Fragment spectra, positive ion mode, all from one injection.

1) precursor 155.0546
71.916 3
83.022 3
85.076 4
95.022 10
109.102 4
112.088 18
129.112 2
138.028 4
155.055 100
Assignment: The ion is C3H8N4NaO2+. Eluted at 24 s.

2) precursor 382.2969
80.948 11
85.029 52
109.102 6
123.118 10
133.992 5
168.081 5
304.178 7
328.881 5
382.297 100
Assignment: Best ion formula, uncertain: C22H40NO4+. Confidence 0.70. Eluted at 43 s.
Peak assignments: 382.297 C22H40NO4+ precursor | 168.081 C12H10N+ | 123.118 C9H15+ | 109.102 C8H13+ | 85.029 C4H5O2+

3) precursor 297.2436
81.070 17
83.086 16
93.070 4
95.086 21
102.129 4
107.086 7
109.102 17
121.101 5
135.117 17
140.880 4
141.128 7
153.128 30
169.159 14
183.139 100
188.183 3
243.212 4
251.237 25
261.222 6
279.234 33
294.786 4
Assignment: Likely formula C18H32O3 ([M+H]+, ion C18H33O3+). Confidence 0.81. Eluted at 90 s.
Peak assignments: 261.222 C18H29O+ (2 H2O lost) | 251.237 C17H31O+ (CH2O2 lost) | 183.139 C11H19O2+ (C7H14O lost) | 169.159 C11H21O+ (C7H12O2 lost) | 153.128 C10H17O+ (C8H16O2 lost) | 141.128 C9H17O+ (C9H16O2 lost) | 135.117 C10H15+ (C8H18O3 lost) | 121.101 C9H13+ (C9H20O3 lost) | 109.102 C8H13+ (C10H20O3 lost) | 107.086 C8H11+ (C10H22O3 lost) | 95.086 C7H11+ | 93.070 C7H9+ | 83.086 C6H11+ | 81.070 C6H9+

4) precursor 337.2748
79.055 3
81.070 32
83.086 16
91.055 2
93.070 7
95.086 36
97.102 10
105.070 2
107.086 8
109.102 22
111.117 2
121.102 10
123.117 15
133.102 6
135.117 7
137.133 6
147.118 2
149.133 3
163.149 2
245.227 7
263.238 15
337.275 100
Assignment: Likely formula C21H38O4 ([M+H-H2O]+, ion C21H37O3+). Confidence 0.88. Eluted at 134 s.
Peak assignments: 337.275 C21H37O3+ precursor | 263.238 C18H31O+ (C3H6O2 lost) | 245.227 C18H29+ (C3H8O3 lost) | 163.149 C12H19+ (C9H18O3 lost) | 149.133 C11H17+ (C10H20O3 lost) | 147.118 C11H15+ (C10H22O3 lost) | 137.133 C10H17+ | 135.117 C10H15+ | 133.102 C10H13+ | 123.117 C9H15+ | 121.102 C9H13+ | 111.117 C8H15+ | 109.102 C8H13+ | 107.086 C8H11+ | 105.070 C8H9+ | 97.102 C7H13+ | 95.086 C7H11+ | 93.070 C7H9+ | 91.055 C7H7+ | 83.086 C6H11+ | 81.070 C6H9+ | 79.055 C6H7+

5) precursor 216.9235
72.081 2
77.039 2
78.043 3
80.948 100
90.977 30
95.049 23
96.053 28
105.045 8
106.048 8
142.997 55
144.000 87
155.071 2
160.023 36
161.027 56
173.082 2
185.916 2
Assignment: Likely salt cluster ion: C2O2ClF3Na3+. Confidence 0.97. Eluted at 180 s.

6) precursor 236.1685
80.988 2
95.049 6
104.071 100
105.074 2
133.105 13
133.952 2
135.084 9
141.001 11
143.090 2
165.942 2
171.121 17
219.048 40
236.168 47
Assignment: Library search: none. Formula: undetermined. Small ions: 104.071 C4H10NO2+. Eluted at 225 s.

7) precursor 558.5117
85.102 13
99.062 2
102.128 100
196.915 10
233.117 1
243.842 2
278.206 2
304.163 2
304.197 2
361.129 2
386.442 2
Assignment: Best ion formula, uncertain: C33H68NO5+. Confidence 0.63. Eluted at 260 s.
Peak assignments: 85.102 C6H13+

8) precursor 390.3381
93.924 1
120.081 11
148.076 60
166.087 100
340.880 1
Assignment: Likely formula C25H43NO2 ([M+H]+, ion C25H44NO2+). Class: Benzene and substituted derivatives. Confidence 0.79. Eluted at 264 s.
Peak assignments: 166.087 C9H12NO2+ | 148.076 C9H10NO+ | 120.081 C8H10N+

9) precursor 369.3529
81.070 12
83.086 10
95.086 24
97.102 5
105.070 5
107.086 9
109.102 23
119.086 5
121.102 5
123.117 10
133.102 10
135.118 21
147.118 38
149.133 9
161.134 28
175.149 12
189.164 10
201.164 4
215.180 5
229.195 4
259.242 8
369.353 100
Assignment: Tentatively 5-beta-cholestan-3-beta,6-beta-diol, CC(C)CCCC(C)C1CCC2C3CC(O)C4CC(O)CCC4(C)C3CCC12C or a related isomer (C27H48O2, [M+H-2H2O]+). Class: Steroids and steroid derivatives. Confidence 0.68. Eluted at 470 s.
Chance of each structure: Cholesterol, CC(C)CCCC(C)C1CCC2C3CC=C4CC(O)CCC4(C)C3CCC12C as [M+H-H2O]+ (30%) | 5-beta-cholestan-3-beta,6-beta-diol, CC(C)CCCC(C)C1CCC2C3CC(O)C4CC(O)CCC4(C)C3CCC12C as [M+H-2H2O]+ (5%) | other (65%)
Peak assignments: 369.353 C27H45+ precursor | 259.242 C19H31+ (C8H14 lost) | 229.195 C17H25+ (C10H20 lost) | 215.180 C16H23+ (C11H22 lost) | 201.164 C15H21+ (C12H24 lost) | 189.164 C14H21+ (C13H24 lost) | 175.149 C13H19+ (C14H26 lost) | 161.134 C12H17+ | 149.133 C11H17+ | 147.118 C11H15+ | 135.118 C10H15+ | 133.102 C10H13+ | 123.117 C9H15+ | 121.102 C9H13+ | 119.086 C9H11+ | 109.102 C8H13+ | 107.086 C8H11+ | 105.070 C8H9+ | 97.102 C7H13+ | 95.086 C7H11+ | 83.086 C6H11+ | 81.070 C6H9+

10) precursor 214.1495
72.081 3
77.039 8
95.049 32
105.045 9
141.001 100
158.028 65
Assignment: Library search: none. Formula: undetermined. Eluted at 653 s.

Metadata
Organism: Homo sapiens
Instrument: Thermo Q Exactive Plus Orbitrap
Preparation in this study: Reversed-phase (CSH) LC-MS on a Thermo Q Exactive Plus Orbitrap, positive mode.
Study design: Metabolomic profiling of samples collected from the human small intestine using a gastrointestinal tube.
Data set: ST001794 GI tube dataset CSHpos
Accession: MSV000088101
